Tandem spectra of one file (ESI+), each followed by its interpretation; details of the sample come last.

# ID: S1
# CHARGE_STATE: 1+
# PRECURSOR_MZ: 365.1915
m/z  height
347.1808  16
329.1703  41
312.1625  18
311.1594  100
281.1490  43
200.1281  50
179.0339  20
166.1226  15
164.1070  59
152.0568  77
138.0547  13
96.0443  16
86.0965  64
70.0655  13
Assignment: C15H29N2O8+; most likely C15H28N2O8 as [M+H]+. No structure assigned. Elutes at 0.4 min.
Assigned peaks: 70.0655 C4H8N+; 86.0965 C5H12N+; 96.0443 C5H6NO+; 138.0547 C7H8NO2+; 164.1070 C10H14NO+; 166.1226 C10H16NO+; 179.0339 C9H7O4+; 200.1281 C10H18NO3+; 281.1490 C14H21N2O4+; 311.1594 C15H23N2O5+; 329.1703 C15H25N2O6+; 347.1808 C15H27N2O7+

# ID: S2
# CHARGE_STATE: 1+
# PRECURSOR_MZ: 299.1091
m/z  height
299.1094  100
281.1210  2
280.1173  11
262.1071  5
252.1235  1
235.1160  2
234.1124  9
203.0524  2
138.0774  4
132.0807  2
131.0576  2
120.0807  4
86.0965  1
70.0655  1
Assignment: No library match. No confident formula. By mass alone: 86.0965 C5H12N+, 70.0655 C4H8N+. Elutes at 0.7 min.

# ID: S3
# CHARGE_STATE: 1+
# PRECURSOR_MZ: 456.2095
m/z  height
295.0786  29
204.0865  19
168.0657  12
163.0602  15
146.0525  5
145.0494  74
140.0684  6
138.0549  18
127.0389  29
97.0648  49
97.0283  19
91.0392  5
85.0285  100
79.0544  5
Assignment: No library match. No confident formula. By mass alone: 91.0392 C3H7O3+, 85.0285 C4H5O2+. Elutes at 0.8 min.

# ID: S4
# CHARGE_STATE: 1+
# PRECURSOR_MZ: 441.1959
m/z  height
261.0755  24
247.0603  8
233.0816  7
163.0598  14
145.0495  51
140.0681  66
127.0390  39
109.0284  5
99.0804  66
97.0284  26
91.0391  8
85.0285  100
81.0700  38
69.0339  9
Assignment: C18H33O12+; most likely C18H32O12 as [M+H]+. No structure assigned. Elutes at 0.8 min.
Assigned peaks: 69.0339 C4H5O+; 81.0700 C6H9+; 85.0285 C4H5O2+; 91.0391 C3H7O3+; 97.0284 C5H5O2+; 99.0804 C6H11O+; 109.0284 C6H5O2+; 127.0390 C6H7O3+; 145.0495 C6H9O4+; 163.0598 C6H11O5+; 233.0816 C13H13O4+

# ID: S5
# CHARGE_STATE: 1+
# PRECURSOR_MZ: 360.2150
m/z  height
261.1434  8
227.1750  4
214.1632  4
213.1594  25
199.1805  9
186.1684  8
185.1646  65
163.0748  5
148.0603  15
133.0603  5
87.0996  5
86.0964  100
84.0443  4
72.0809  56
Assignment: Tentatively Leu-Val-Glu, CC(C)CC(N)C(=O)NC(C(=O)NC(CCC(=O)O)C(=O)O)C(C)C or a related isomer (C16H29N3O6, [M+H]+). Likely class: Polypeptides. Elutes at 0.9 min.
Possible structures for C16H29N3O6 [M+H]+ (probability): Leu-Val-Glu, CC(C)CC(N)C(=O)NC(C(=O)NC(CCC(=O)O)C(=O)O)C(C)C 0.08; Val-Leu-Glu, CC(C)CC(NC(=O)C(N)C(C)C)C(=O)NC(CCC(=O)O)C(=O)O 0.06; not listed 0.86
Assigned peaks: 72.0809 C4H10N+; 84.0443 C4H6NO+; 86.0964 C5H12N+; 133.0603 C4H9N2O3+; 148.0603 C5H10NO4+; 163.0748 C10H11O2+; 185.1646 C10H21N2O+; 199.1805 C11H23N2O+; 213.1594 C11H21N2O2+; 227.1750 C12H23N2O2+; 261.1434 C11H21N2O5+

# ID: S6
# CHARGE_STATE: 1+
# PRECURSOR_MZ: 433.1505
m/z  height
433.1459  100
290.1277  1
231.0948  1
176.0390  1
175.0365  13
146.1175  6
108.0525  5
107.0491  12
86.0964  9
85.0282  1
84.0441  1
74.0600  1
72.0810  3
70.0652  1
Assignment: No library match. No confident formula. By mass alone: 86.0964 C5H12N+, 84.0441 C4H6NO+, 72.0810 C4H10N+, 70.0652 C4H8N+. Commonly read as 86.0964 (leucine or isoleucine immonium), though other structures fit. Elutes at 0.9 min.

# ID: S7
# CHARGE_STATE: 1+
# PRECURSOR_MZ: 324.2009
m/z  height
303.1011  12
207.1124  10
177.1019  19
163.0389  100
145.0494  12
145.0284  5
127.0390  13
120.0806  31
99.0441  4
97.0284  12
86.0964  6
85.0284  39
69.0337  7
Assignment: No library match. No confident formula. By mass alone: 120.0806 C8H10N+, 86.0964 C5H12N+, 85.0284 C4H5O2+, 69.0337 C4H5O+. Commonly read as 120.0806 (phenylalanine immonium), though other structures fit. Elutes at 1.1 min.

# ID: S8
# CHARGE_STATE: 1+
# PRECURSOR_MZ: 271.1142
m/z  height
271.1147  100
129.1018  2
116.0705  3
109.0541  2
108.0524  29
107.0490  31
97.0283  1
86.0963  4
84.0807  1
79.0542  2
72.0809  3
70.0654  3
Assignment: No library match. No confident formula. By mass alone: 79.0542 C6H7+, 70.0654 C4H8N+. Elutes at 1.1 min.

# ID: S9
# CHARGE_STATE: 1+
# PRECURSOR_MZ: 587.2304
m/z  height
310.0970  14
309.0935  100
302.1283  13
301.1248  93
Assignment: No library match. Ranked ion formulas (unconfirmed): C25H40NaO14+ (96% of fragment height). Elutes at 1.1 min.

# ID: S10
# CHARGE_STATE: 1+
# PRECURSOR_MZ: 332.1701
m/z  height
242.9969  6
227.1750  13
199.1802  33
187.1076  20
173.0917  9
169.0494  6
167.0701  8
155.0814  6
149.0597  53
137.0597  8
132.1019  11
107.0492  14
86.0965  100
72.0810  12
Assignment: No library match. No confident formula. By mass alone: 173.0917 C7H13N2O3+, 86.0965 C5H12N+, 72.0810 C4H10N+. Commonly read as 86.0965 (leucine or isoleucine immonium), though other structures fit. Elutes at 1.1 min.

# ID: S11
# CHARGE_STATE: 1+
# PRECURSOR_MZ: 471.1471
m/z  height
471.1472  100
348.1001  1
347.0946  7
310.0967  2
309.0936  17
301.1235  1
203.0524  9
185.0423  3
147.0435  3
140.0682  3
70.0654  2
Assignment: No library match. No confident formula. Losses from the precursor: C6H10O5 to 309.0936, C12H20O10 to 147.0435. By mass alone: 70.0654 C4H8N+. Elutes at 1.1 min.

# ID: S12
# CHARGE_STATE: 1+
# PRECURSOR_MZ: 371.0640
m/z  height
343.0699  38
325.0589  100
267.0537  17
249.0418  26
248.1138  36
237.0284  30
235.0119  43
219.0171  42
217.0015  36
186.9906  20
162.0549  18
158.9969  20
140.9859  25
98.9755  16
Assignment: Likely metal adduct ion. Elutes at 1.1 min.

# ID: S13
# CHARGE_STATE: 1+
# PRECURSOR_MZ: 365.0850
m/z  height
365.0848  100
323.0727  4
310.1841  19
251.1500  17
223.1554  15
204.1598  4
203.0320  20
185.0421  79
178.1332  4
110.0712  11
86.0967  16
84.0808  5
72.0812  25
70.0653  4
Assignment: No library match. No confident formula. Losses from the precursor: C6H10O5 to 203.0320. By mass alone: 86.0967 C5H12N+, 84.0808 C5H10N+, 72.0812 C4H10N+, 70.0653 C4H8N+. Commonly read as 86.0967 (leucine or isoleucine immonium), though other structures fit. Elutes at 1.2 min.

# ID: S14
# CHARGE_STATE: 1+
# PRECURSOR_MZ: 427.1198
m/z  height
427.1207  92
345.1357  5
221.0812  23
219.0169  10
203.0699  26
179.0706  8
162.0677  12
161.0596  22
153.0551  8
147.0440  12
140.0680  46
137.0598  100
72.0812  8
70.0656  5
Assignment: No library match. No confident formula. By mass alone: 153.0551 C8H9O3+, 72.0812 C4H10N+. Elutes at 1.2 min.

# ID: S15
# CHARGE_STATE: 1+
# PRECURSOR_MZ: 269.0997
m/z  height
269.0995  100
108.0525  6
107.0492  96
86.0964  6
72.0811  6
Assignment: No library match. No confident formula. By mass alone: 86.0964 C5H12N+, 72.0811 C4H10N+. Elutes at 1.2 min.

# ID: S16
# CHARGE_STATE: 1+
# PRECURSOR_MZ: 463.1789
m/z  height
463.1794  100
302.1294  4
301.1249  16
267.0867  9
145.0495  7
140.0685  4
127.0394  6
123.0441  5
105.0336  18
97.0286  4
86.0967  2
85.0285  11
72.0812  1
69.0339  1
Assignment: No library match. No confident formula. Losses from the precursor: C6H10O5 to 301.1249. By mass alone: 127.0394 C6H7O3+, 86.0967 C5H12N+, 85.0285 C4H5O2+, 72.0812 C4H10N+, 69.0339 C4H5O+. Elutes at 1.2 min.

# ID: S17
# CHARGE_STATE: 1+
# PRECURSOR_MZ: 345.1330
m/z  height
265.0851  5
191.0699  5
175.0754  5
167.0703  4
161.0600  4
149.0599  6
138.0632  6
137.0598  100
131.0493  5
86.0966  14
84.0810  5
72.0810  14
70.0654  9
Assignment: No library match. No confident formula. By mass alone: 86.0966 C5H12N+, 72.0810 C4H10N+, 70.0654 C4H8N+. Elutes at 1.2 min.

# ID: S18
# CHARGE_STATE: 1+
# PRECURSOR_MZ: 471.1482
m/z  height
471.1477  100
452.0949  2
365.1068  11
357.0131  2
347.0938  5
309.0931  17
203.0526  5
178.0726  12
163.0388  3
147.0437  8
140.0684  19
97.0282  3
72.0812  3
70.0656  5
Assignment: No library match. No confident formula. Losses from the precursor: C12H20O10 to 147.0437. By mass alone: 72.0812 C4H10N+, 70.0656 C4H8N+. Commonly read as 70.0656 (proline immonium), though other structures fit. Elutes at 1.3 min.

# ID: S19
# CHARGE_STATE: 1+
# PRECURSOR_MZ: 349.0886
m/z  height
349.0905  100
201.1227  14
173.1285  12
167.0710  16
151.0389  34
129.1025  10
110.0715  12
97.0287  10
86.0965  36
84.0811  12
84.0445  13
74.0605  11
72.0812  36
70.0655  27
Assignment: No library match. Ranked ion formulas (unconfirmed): C13H21N2O5S2+ (92% of fragment height); C12H17N2O10+ (84% of fragment height). By mass alone: 167.0710 C9H11O3+, 129.1025 C6H13N2O+, 97.0287 C5H5O2+, 86.0965 C5H12N+, 84.0811 C5H10N+, 84.0445 C4H6NO+, 74.0605 C3H8NO+, 72.0812 C4H10N+, 70.0655 C4H8N+. Commonly read as 86.0965 (leucine or isoleucine immonium), 84.0811 (lysine or pipecolate immonium), 84.0445 (glutamate or glutamine fragment), though other structures fit. Elutes at 1.3 min.

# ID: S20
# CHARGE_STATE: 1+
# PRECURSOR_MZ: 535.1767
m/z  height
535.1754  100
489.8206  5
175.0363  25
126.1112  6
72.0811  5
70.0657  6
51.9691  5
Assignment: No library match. No confident formula. By mass alone: 72.0811 C4H10N+, 70.0657 C4H8N+. Commonly read as 70.0657 (proline immonium), though other structures fit. Elutes at 1.3 min.

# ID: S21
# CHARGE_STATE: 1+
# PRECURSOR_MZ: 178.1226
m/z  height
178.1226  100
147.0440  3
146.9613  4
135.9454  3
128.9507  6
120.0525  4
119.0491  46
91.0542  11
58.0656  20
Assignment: Likely trimethyl(phenacyl)azanium, C[N+](C)(C)CC(=O)c1ccccc1 (C11H16NO, [M]+). Elutes at 1.3 min.
Possible structures for C11H16NO [M]+ (probability): trimethyl(phenacyl)azanium, C[N+](C)(C)CC(=O)c1ccccc1 0.76; not listed 0.24
Assigned peaks: 58.0656 C3H8N+ dimethyliminium; 91.0542 C7H7+; 119.0491 C8H7O+ (*CC(=O)c1ccccc1); 178.1226 C11H16NO+ precursor

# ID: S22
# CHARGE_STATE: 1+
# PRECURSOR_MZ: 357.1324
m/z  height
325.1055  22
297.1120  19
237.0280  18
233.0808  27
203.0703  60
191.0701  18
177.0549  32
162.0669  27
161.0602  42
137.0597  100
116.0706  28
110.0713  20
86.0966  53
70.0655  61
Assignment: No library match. No confident formula. Losses from the precursor: CH4O to 325.1055, C2H4O2 to 297.1120. By mass alone: 116.0706 C5H10NO2+, 86.0966 C5H12N+, 70.0655 C4H8N+. Commonly read as 86.0966 (leucine or isoleucine immonium), 70.0655 (proline immonium), though other structures fit. Elutes at 1.4 min.

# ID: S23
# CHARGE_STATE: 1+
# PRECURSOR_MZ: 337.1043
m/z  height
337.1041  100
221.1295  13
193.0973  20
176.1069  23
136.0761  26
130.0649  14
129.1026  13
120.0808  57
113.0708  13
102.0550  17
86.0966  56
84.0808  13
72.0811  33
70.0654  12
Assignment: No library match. No confident formula. By mass alone: 136.0761 C8H10NO+, 130.0649 C9H8N+, 129.1026 C6H13N2O+, 120.0808 C8H10N+, 113.0708 C5H9N2O+, 102.0550 C4H8NO2+, 86.0966 C5H12N+, 84.0808 C5H10N+, 72.0811 C4H10N+, 70.0654 C4H8N+. Commonly read as 136.0761 (tyrosine immonium), 130.0649 (indole methylene), 120.0808 (phenylalanine immonium), though other structures fit. Elutes at 1.4 min.

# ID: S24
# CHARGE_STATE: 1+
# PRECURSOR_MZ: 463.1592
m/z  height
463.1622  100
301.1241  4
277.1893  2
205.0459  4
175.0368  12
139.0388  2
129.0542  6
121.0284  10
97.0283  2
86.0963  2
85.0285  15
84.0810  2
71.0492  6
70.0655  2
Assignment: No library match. Ranked ion formulas (unconfirmed): C17H28N4O9P+ (96% of fragment height). By mass alone: 86.0963 C5H12N+, 85.0285 C4H5O2+, 84.0810 C5H10N+, 70.0655 C4H8N+. Commonly read as 86.0963 (leucine or isoleucine immonium), though other structures fit. Elutes at 1.4 min.

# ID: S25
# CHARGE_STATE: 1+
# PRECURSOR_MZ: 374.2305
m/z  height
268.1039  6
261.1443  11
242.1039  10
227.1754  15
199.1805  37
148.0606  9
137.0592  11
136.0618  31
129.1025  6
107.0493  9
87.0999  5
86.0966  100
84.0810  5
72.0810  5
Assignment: Tentatively Ile-Ile-Glu, CCC(C)C(N)C(=O)NC(C(=O)NC(CCC(=O)O)C(=O)O)C(C)CC or a related isomer (C17H31N3O6, [M+H]+). Elutes at 1.5 min.
Possible structures for C17H31N3O6 [M+H]+ (probability): Ile-Ile-Glu, CCC(C)C(N)C(=O)NC(C(=O)NC(CCC(=O)O)C(=O)O)C(C)CC 0.16; Leu-Leu-Glu, CC(C)CC(N)C(=O)NC(CC(C)C)C(=O)NC(CCC(=O)O)C(=O)O 0.10; Ile-Leu-Glu, CCC(C)C(N)C(=O)NC(CC(C)C)C(=O)NC(CCC(=O)O)C(=O)O 0.07; Leu-Ile-Glu, CCC(C)C(NC(=O)C(N)CC(C)C)C(=O)NC(CCC(=O)O)C(=O)O 0.05; not listed 0.62
Assigned peaks: 72.0810 C4H10N+; 84.0810 C5H10N+; 86.0966 C5H12N+; 107.0493 C7H7O+; 129.1025 C6H13N2O+; 137.0592 C8H9O2+; 148.0606 C5H10NO4+; 199.1805 C11H23N2O+; 227.1754 C12H23N2O2+; 242.1039 C14H14N2O2+•; 261.1443 C11H21N2O5+

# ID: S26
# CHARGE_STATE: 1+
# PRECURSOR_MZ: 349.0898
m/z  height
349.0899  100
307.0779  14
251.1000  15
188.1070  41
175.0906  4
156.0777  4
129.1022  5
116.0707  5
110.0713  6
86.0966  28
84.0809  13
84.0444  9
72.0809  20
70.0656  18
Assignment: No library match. No confident formula. Losses from the precursor: C2H2O to 307.0779. By mass alone: 116.0707 C5H10NO2+, 86.0966 C5H12N+, 84.0809 C5H10N+, 84.0444 C4H6NO+, 72.0809 C4H10N+, 70.0656 C4H8N+. Commonly read as 86.0966 (leucine or isoleucine immonium), 84.0809 (lysine or pipecolate immonium), 84.0444 (glutamate or glutamine fragment), though other structures fit. Elutes at 1.5 min.

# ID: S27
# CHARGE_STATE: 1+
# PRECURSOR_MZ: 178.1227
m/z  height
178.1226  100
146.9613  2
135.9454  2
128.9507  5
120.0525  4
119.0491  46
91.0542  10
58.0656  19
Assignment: Likely trimethyl(phenacyl)azanium, C[N+](C)(C)CC(=O)c1ccccc1 (C11H16NO, [M]+). Elutes at 1.5 min.
Possible structures for C11H16NO [M]+ (probability): trimethyl(phenacyl)azanium, C[N+](C)(C)CC(=O)c1ccccc1 0.76; not listed 0.24
Assigned peaks: 58.0656 C3H8N+ dimethyliminium; 91.0542 C7H7+; 119.0491 C8H7O+ (*CC(=O)c1ccccc1); 178.1226 C11H16NO+ precursor

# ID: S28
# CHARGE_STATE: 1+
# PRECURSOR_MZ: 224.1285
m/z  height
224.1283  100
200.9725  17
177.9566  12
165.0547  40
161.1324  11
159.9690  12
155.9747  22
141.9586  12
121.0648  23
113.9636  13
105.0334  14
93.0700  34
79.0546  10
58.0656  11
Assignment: Ion formula probably C12H18NO3+. Elutes at 1.5 min.
Assigned peaks: 58.0656 C3H8N+; 79.0546 C6H7+; 93.0700 C7H9+; 105.0334 C7H5O+; 121.0648 C8H9O+; 165.0547 C9H9O3+; 224.1283 C12H18NO3+ precursor

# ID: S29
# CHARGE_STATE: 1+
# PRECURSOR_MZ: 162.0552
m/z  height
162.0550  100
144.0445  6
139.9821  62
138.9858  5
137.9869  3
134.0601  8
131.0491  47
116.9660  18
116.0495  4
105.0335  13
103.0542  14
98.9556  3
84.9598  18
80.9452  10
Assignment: Ion formula probably C9H8NO2+. Elutes at 1.5 min.

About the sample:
Species: Mus musculus
Mass spectrometer: Q Exactive
Method: C18 UHPLC, Q Exactive, positive mode
Strain: C57BL/6N
Material: feces
Dataset: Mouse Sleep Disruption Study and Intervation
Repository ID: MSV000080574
